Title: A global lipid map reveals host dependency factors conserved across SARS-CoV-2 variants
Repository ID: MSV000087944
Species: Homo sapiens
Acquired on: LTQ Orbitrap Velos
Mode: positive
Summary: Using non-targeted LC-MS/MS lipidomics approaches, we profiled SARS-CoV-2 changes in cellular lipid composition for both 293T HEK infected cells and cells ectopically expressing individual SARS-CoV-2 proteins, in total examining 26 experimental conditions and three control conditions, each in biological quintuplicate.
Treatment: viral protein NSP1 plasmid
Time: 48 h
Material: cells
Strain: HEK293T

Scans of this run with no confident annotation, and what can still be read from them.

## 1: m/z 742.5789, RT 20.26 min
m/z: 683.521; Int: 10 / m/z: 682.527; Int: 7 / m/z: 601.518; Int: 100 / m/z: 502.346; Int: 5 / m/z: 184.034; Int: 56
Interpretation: Tentative composition C42H81NO7P+. This scan alone may not settle the call.

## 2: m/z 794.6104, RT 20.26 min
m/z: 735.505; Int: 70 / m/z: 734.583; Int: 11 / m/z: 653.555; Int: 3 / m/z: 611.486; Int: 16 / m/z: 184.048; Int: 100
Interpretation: Tentative composition C46H85NO7P+.

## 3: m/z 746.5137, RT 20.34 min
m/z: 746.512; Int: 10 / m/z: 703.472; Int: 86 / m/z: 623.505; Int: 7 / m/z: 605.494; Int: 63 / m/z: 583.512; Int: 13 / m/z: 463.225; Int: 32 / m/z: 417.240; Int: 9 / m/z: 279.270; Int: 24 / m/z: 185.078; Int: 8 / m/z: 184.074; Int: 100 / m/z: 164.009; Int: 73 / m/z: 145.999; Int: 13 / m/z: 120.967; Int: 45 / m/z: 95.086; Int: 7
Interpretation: Tentative composition C41H74NNaO7P+. Class: Glycerophospholipids. Estimated probability 0.72.
Assigned peaks: 746.512 C41H74NNaO7P+ precursor; 703.472 C39H69NaO7P+ (C2H5N lost); 583.512 C39H67O3+ (C2H7NNaO4P lost); 463.225 C23H37NaO6P+; 417.240 C19H39NaO6P+; 279.270 C19H35O+; 164.009 C2H8NNaO4P+; 145.999 C2H6NNaO3P+; 95.086 C7H11+

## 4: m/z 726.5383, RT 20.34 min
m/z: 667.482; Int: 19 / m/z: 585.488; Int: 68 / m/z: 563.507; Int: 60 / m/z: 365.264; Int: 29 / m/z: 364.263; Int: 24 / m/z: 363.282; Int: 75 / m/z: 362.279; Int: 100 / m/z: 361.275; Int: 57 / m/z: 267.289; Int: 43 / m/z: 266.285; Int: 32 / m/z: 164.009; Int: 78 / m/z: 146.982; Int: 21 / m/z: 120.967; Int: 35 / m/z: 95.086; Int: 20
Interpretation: Tentative composition C41H75NO7P+. What was isolated is the M+2 isotope of that ion.

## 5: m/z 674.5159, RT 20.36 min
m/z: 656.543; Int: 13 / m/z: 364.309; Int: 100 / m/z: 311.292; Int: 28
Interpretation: Tentative composition C37H73NO7P+. This scan alone may not settle the call.

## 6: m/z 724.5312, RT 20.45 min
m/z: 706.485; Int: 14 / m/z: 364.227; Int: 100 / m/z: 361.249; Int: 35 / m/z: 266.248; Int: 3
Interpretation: Tentative composition C41H75NO7P+. This scan alone may not settle the call. Estimated probability 0.83.
Assigned peaks: 364.227 C17H35NO5P+

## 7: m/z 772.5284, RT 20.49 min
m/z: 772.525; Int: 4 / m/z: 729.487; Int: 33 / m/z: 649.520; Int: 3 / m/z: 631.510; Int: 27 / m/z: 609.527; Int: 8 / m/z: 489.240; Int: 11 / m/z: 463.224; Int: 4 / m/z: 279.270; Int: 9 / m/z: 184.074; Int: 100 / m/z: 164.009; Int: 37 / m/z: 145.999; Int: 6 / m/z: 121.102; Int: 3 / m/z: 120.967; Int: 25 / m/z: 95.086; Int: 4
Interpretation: Tentative composition C43H76NNaO7P+. Class: Glycerophospholipids. Estimated probability 0.76.
Assigned peaks: 772.525 C43H76NNaO7P+ precursor; 729.487 C41H71NaO7P+ (C2H5N lost); 631.510 C41H68NaO3+ (C2H8NO4P lost); 489.240 C25H39NaO6P+; 279.270 C19H35O+; 164.009 C2H8NNaO4P+; 145.999 C2H6NNaO3P+

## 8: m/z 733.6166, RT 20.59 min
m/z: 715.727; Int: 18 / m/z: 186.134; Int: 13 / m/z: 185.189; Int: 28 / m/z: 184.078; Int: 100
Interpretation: Tentative composition C41H84N2O6P+. What was isolated is the M+2 isotope of that ion. Estimated probability 0.75.

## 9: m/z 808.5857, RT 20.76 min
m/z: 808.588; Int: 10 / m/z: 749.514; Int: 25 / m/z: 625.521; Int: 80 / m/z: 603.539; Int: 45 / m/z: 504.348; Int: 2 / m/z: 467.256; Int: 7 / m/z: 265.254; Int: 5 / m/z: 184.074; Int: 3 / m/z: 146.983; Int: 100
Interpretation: The ion is C44H84NNaO8P+. Class: Glycerophospholipids. Estimated probability 0.95.
Assigned peaks: 808.588 C44H84NNaO8P+ precursor; 749.514 C41H75NaO8P+ (C3H9N lost); 603.539 C39H71O4+; 467.256 C23H41NaO6P+; 265.254 C18H33O+; 146.983 C2H5NaO4P+

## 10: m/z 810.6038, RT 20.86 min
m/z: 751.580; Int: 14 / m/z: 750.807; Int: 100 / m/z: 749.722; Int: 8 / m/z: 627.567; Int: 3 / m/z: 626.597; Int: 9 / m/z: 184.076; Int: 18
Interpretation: Tentative composition C46H85NO8P+. Much of the strong signal is not assigned to this ion.

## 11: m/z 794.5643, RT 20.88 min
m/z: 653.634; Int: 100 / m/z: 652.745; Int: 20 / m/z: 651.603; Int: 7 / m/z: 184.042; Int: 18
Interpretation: Tentative composition C45H79NO8P+. What was isolated is the M+2 isotope of that ion.

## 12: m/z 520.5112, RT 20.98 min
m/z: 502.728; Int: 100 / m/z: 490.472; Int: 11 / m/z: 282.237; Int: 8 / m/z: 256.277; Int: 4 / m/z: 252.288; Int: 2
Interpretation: Tentative composition C34H66NO2+. This scan alone may not settle the call. Much of the strong signal is not assigned to this ion.

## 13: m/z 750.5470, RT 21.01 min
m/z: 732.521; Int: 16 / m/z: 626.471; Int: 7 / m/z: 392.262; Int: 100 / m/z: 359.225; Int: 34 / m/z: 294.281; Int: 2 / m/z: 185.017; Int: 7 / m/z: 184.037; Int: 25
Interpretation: Tentative composition C43H77NO7P+. This scan alone may not settle the call. Estimated probability 0.83.
Assigned peaks: 392.262 C26H34NO2+; 359.225 C22H31O4+

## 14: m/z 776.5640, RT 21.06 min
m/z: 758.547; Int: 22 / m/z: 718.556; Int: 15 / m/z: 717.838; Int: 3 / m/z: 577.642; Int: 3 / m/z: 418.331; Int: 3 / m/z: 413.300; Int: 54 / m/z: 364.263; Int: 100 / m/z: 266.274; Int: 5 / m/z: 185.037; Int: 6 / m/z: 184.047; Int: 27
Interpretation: Tentative composition C45H79NO7P+. Estimated probability 0.65.
Assigned peaks: 718.556 C43H77NO5P+ (C2H2O2 lost); 364.263 C18H39NO4P+; 185.037 C8H10O3P+

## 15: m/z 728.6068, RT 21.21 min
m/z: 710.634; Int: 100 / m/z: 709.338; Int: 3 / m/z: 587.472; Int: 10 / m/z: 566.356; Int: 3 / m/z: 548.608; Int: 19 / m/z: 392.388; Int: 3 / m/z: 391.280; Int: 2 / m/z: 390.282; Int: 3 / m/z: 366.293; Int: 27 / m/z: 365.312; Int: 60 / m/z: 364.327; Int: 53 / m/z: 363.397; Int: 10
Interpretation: Tentative composition C42H82NO8+. This scan alone may not settle the call. Much of the strong signal is not assigned to this ion.

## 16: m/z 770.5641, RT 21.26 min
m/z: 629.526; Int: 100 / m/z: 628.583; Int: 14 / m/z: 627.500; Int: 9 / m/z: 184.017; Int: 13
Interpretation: Tentative composition C43H79NO8P+. What was isolated is the M+2 isotope of that ion.

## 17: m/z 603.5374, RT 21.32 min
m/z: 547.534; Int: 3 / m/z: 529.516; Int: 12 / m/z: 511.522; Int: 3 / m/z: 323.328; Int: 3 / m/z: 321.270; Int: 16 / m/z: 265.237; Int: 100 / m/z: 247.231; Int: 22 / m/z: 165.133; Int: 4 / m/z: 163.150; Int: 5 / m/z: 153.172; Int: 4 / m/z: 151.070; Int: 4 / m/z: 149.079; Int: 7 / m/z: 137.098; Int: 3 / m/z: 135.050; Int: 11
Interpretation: Tentative composition C39H71O4+. This scan alone may not settle the call. Much of the strong signal is not assigned to this ion.

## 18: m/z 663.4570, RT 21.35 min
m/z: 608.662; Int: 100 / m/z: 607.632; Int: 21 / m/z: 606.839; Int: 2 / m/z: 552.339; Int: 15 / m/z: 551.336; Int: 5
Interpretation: The ion is C42H64O4P+. This scan alone may not settle the call. Much of the strong signal is not assigned to this ion.

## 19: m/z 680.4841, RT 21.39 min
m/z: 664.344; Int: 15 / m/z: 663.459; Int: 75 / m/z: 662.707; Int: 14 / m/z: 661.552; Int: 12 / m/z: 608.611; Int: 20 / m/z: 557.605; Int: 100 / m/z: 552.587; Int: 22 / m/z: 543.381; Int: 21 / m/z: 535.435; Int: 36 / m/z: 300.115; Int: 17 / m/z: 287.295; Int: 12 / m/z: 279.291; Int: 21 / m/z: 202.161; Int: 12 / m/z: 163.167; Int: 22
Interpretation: The ion is C42H67NO4P+. Another ion of the same compound would help confirm this. Much of the strong signal is not assigned to this ion.

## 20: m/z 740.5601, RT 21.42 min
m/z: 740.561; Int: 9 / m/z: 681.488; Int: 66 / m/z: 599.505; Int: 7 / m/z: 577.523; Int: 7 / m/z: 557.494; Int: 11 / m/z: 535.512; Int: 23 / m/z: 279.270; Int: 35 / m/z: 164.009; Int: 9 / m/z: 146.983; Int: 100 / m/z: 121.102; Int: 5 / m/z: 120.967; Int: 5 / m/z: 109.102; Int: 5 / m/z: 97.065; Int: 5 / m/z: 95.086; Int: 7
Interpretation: C40H80NNaO7P+; most likely C40H80NO7P as [M+Na]+. No structure assigned. Class: Glycerophospholipids. Estimated probability 0.88.
Assigned peaks: 740.561 C40H80NNaO7P+ precursor; 681.488 C37H71NaO7P+ (C3H9N lost); 577.523 C37H69O4+ (C3H11NNaO3P lost); 557.494 C35H66NaO3+ (C5H14NO4P lost); 535.512 C35H67O3+; 279.270 C19H35O+; 164.009 C2H8NNaO4P+; 146.983 C2H5NaO4P+; 121.102 C9H13+; 109.102 C8H13+; 97.065 C6H9O+; 95.086 C7H11+

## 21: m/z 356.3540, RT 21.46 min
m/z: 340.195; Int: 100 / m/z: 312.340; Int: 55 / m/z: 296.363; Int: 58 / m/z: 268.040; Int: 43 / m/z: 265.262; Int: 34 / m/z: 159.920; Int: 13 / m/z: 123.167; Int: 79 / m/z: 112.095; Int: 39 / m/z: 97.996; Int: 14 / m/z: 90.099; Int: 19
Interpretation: The ion is C22H46NO2+. Much of the strong signal is not assigned to this ion.

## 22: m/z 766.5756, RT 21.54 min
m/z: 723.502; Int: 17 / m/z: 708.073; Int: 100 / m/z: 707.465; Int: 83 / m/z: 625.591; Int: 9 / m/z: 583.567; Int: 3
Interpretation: Tentative composition C44H81NO7P+. This scan alone may not settle the call. Much of the strong signal is not assigned to this ion.

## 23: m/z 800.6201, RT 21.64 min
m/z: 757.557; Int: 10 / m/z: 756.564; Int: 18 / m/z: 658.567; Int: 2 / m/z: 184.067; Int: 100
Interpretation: The ion is C45H87NO8P+. This scan alone may not settle the call. Much of the strong signal is not assigned to this ion.

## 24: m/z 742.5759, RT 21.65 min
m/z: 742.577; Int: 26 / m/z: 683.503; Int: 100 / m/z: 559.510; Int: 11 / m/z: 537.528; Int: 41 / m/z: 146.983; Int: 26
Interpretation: Tentative composition C40H82NNaO7P+. Class: Glycerophospholipids. Estimated probability 0.71.
Assigned peaks: 742.577 C40H82NNaO7P+ precursor; 683.503 C37H73NaO7P+ (C3H9N lost); 559.510 C35H68NaO3+ (C5H14NO4P lost); 537.528 C35H69O3+; 146.983 C2H5NaO4P+

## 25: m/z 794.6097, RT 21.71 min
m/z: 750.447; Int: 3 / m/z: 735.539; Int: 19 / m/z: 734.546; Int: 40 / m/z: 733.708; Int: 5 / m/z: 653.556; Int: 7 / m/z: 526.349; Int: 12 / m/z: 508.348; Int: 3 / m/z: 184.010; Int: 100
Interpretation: Tentative composition C44H86NNaO7P+. This scan alone may not settle the call.

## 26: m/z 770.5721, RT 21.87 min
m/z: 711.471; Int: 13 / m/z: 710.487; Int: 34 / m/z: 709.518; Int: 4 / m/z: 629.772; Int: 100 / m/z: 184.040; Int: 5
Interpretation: Tentative composition C43H81NO8P+. This scan alone may not settle the call. Much of the strong signal is not assigned to this ion.

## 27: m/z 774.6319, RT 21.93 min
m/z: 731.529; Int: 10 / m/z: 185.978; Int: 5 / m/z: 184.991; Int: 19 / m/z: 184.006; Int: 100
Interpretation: Tentative composition C44H87NO7P+. What was isolated is the M+2 isotope of that ion.

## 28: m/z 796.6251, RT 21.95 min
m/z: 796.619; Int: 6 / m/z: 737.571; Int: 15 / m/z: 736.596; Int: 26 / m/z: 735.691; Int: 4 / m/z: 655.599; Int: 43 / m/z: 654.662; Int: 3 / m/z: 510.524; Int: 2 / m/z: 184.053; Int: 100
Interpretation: Tentative composition C46H87NO7P+. Class: Glycerophospholipids. Estimated probability 0.61.

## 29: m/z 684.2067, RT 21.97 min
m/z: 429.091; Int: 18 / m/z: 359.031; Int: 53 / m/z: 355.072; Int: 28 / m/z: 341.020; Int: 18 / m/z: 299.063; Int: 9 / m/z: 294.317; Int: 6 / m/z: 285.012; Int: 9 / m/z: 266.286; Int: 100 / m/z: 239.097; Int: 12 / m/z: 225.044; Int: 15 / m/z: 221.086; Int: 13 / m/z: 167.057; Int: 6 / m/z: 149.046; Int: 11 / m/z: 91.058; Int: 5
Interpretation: Likely siloxane background ion. Estimated probability 0.95.
